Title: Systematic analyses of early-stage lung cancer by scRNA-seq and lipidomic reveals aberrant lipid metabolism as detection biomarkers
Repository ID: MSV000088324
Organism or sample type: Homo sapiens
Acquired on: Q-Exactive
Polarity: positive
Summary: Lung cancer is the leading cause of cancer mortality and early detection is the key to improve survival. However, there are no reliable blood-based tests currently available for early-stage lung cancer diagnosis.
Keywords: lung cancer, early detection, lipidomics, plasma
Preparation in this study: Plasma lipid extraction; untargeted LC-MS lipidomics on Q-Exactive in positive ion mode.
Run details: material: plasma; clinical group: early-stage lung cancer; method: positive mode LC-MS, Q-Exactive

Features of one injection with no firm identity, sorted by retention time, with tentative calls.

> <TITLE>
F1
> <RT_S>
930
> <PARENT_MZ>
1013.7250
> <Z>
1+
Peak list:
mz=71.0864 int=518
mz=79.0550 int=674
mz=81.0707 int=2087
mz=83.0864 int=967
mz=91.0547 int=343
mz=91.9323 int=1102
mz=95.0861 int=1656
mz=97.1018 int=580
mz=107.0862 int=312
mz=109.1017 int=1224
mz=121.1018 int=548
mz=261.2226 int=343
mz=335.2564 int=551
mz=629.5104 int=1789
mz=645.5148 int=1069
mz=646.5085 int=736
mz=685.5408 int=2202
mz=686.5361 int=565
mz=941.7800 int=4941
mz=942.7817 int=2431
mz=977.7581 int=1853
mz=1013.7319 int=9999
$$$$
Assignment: By mass alone: 121.1018 C9H13+, 109.1017 C8H13+, 107.0862 C8H11+, 97.1018 C7H13+, 95.0861 C7H11+, 91.0547 C7H7+, 83.0864 C6H11+, 81.0707 C6H9+, 79.0550 C6H7+, 71.0864 C5H11+.

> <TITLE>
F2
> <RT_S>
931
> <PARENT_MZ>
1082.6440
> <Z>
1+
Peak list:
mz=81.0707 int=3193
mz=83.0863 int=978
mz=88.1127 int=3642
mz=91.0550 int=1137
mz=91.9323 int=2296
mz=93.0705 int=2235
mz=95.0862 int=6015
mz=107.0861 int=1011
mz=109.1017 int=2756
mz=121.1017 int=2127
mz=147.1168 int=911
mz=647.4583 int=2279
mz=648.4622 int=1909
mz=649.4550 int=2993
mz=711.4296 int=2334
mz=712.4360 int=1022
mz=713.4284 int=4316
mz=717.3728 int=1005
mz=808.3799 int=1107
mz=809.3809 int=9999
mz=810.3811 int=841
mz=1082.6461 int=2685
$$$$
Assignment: By mass alone: 147.1168 C11H15+, 121.1017 C9H13+, 109.1017 C8H13+, 107.0861 C8H11+, 95.0862 C7H11+, 93.0705 C7H9+, 91.0550 C7H7+, 88.1127 C5H14N+, 83.0863 C6H11+, 81.0707 C6H9+.

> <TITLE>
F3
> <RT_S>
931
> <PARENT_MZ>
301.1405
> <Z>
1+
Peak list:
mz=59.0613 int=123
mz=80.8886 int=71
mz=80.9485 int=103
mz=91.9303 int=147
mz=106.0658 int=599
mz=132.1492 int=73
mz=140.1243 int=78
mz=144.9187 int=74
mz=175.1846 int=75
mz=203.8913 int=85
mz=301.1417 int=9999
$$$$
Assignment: Tentative composition C16H22NaO4+. This scan alone may not settle the call.

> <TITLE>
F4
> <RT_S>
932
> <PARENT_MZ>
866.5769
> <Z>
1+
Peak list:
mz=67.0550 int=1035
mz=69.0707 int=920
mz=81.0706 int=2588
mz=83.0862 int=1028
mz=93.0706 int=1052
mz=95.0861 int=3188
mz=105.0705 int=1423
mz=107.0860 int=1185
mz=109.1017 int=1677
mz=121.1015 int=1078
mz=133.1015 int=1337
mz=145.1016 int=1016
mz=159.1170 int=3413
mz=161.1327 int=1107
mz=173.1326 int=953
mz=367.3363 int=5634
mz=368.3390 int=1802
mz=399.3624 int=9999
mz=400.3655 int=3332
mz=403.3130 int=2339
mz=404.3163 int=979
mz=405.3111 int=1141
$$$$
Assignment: By mass alone: 173.1326 C13H17+, 161.1327 C12H17+, 159.1170 C12H15+, 145.1016 C11H13+, 133.1015 C10H13+, 121.1015 C9H13+, 109.1017 C8H13+, 107.0860 C8H11+, 105.0705 C8H9+, 95.0861 C7H11+, 93.0706 C7H9+, 83.0862 C6H11+, 81.0706 C6H9+, 69.0707 C5H9+, 67.0550 C5H7+.

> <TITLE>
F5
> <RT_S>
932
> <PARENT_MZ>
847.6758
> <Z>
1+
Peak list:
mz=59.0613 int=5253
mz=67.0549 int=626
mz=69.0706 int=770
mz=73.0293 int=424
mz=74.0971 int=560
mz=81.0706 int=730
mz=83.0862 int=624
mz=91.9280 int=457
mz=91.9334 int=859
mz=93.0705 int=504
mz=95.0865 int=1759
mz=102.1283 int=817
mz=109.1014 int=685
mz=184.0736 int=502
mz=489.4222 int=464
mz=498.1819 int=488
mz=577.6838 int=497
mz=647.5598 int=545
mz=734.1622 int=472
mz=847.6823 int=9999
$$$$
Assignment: Composition C53H92NaO6+; not identified further. This scan alone may not settle the call.

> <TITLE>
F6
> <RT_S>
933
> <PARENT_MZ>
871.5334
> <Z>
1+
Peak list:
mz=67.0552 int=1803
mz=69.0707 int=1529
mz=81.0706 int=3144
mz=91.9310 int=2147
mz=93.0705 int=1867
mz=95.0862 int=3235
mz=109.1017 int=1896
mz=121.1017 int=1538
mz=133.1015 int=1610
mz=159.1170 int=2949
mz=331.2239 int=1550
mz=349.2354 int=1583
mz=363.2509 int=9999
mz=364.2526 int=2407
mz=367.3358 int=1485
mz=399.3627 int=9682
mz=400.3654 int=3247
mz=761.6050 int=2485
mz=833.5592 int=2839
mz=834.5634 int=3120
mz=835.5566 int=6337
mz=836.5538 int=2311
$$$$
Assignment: Precursor loses HCl to 835.5566. By mass alone: 159.1170 C12H15+, 133.1015 C10H13+, 121.1017 C9H13+, 109.1017 C8H13+, 95.0862 C7H11+, 93.0705 C7H9+, 81.0706 C6H9+, 69.0707 C5H9+, 67.0552 C5H7+.

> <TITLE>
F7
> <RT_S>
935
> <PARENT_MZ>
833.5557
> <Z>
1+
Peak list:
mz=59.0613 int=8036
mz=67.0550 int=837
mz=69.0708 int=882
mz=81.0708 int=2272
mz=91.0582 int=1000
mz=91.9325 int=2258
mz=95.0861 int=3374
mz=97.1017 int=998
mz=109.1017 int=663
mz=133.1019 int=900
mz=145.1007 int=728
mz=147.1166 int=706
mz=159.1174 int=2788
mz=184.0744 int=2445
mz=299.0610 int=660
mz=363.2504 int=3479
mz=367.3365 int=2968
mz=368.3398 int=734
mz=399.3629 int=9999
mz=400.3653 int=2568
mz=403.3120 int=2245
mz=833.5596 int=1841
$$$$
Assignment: By mass alone: 159.1174 C12H15+, 133.1019 C10H13+, 109.1017 C8H13+, 97.1017 C7H13+, 95.0861 C7H11+, 81.0708 C6H9+, 69.0708 C5H9+, 67.0550 C5H7+, 59.0613 C2H7N2+.

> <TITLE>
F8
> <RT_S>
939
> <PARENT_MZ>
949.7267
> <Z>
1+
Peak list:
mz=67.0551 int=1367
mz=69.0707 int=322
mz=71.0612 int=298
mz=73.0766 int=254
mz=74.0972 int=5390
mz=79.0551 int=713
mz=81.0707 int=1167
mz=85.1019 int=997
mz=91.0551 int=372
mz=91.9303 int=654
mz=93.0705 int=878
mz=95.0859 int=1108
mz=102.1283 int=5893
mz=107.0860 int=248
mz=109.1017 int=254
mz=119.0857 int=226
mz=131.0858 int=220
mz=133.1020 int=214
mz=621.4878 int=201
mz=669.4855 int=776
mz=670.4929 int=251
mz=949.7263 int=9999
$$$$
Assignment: Tentative composition C61H98NaO6+. This scan alone may not settle the call.
